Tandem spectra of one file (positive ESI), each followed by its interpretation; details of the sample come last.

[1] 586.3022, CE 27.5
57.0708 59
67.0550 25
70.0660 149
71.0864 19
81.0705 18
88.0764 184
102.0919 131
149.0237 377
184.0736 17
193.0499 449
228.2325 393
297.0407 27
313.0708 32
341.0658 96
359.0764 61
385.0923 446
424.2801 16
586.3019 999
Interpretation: Small ions: 102.0919 C5H12NO+, 88.0764 C4H10NO+, 67.0550 C5H7+. Ranked ion formulas (unconfirmed): C32H44NO9+ (score 0.45, explains 81%).

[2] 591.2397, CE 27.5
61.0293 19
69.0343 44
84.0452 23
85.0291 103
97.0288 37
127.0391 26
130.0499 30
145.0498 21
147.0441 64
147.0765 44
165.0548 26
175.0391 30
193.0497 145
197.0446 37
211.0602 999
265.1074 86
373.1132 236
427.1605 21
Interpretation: Small ions: 85.0291 C4H5O2+. Ranked ion formulas (unconfirmed): C25H39N2O14+ (score 0.44, explains 93%).

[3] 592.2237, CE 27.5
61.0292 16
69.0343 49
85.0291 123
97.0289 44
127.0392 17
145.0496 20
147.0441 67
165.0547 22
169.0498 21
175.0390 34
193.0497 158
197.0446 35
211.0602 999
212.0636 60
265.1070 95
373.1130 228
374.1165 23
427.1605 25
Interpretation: Ion formula probably C25H38NO15+. Confidence 0.65.
Peak formulas, by exact mass: 373.1130: C16H21O10+ | 265.1070: C14H17O5+ | 211.0602: C10H11O5+ | 193.0497: C10H9O4+ | 147.0441: C9H7O2+ | 97.0289: C5H5O2+ | 85.0291: C4H5O2+ | 69.0343: C4H5O+

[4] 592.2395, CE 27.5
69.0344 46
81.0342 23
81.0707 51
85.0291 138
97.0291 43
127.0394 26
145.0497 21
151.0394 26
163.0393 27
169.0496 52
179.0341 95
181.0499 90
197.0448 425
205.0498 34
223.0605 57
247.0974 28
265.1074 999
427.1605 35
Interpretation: Ion formula probably C29H38NO12+. Confidence 0.78.
Peak formulas, by exact mass: 265.1074: C14H17O5+ | 223.0605: C11H11O5+ | 197.0448: C9H9O5+ | 181.0499: C9H9O4+ | 179.0341: C9H7O4+ | 169.0496: C8H9O4+ | 97.0291: C5H5O2+ | 85.0291: C4H5O2+ | 81.0707: C6H9+ | 69.0344: C4H5O+

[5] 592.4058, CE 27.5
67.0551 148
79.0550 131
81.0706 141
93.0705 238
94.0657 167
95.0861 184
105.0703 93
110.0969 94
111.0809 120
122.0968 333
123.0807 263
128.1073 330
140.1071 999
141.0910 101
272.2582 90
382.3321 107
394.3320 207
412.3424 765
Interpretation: Likely the lipid HexCer 24:1;O4 (C30H57NO10, [M+H]+). Confidence 0.75.
Peak formulas, by exact mass: 412.3424: C24H46NO4+ | 394.3320: C24H44NO3+ | 382.3321: C23H44NO3+ | 272.2582: C16H34NO2+ | 141.0910: C8H13O2+ | 140.1071: C8H14NO+ | 128.1073: C7H14NO+ | 123.0807: C8H11O+ | 122.0968: C8H12N+ | 111.0809: C7H11O+ | 110.0969: C7H12N+ | 105.0703: C8H9+ | 95.0861: C7H11+ | 94.0657: C6H8N+ | 93.0705: C7H9+ | 81.0706: C6H9+ | 79.0550: C6H7+ | 67.0551: C5H7+

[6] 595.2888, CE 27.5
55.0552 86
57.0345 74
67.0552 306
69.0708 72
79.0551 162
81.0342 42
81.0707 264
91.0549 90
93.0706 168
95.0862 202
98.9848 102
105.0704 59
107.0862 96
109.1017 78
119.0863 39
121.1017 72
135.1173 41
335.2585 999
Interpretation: Tentatively the lipid LPI 18:3 (C27H47O12P, [M+H]+). Confidence 0.64.
Peak formulas, by exact mass: 335.2585: C21H35O3+ | 135.1173: C10H15+ | 121.1017: C9H13+ | 109.1017: C8H13+ | 107.0862: C8H11+ | 105.0704: C8H9+ | 98.9848: H4O4P+ | 95.0862: C7H11+ | 93.0706: C7H9+ | 91.0549: C7H7+ | 81.0707: C6H9+ | 81.0342: C5H5O+ | 79.0551: C6H7+ | 69.0708: C5H9+ | 67.0552: C5H7+ | 57.0345: C3H5O+ | 55.0552: C4H7+

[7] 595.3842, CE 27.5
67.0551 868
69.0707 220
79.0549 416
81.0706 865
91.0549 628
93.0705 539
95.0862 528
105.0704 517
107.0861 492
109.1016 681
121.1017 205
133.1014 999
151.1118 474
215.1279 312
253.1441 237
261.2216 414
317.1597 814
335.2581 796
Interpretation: C33H55O9+; most likely C33H54O9 as [M+H]+. No structure assigned. Confidence 0.85.
Peak formulas, by exact mass: 335.2581: C21H35O3+ | 317.1597: C15H25O7+ | 261.2216: C18H29O+ | 253.1441: C14H21O4+ | 215.1279: C11H19O4+ | 151.1118: C10H15O+ | 133.1014: C10H13+ | 121.1017: C9H13+ | 109.1016: C8H13+ | 107.0861: C8H11+ | 105.0704: C8H9+ | 95.0862: C7H11+ | 93.0705: C7H9+ | 91.0549: C7H7+ | 81.0706: C6H9+ | 79.0549: C6H7+ | 69.0707: C5H9+ | 67.0551: C5H7+

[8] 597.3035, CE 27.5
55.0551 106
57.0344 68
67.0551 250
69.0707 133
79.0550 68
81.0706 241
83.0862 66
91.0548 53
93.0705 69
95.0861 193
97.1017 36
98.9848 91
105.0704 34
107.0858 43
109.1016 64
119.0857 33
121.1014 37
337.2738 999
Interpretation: Tentatively the lipid LPI 18:2 (C27H49O12P, [M+H]+). Confidence 0.64.
Peak formulas, by exact mass: 337.2738: C21H37O3+ | 109.1016: C8H13+ | 107.0858: C8H11+ | 98.9848: H4O4P+ | 95.0861: C7H11+ | 93.0705: C7H9+ | 91.0548: C7H7+ | 83.0862: C6H11+ | 81.0706: C6H9+ | 79.0550: C6H7+ | 69.0707: C5H9+ | 67.0551: C5H7+ | 57.0344: C3H5O+ | 55.0551: C4H7+

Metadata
Organism listed for the study: Pleuropterus multiflorus
Instrument: Q Exactive
Project: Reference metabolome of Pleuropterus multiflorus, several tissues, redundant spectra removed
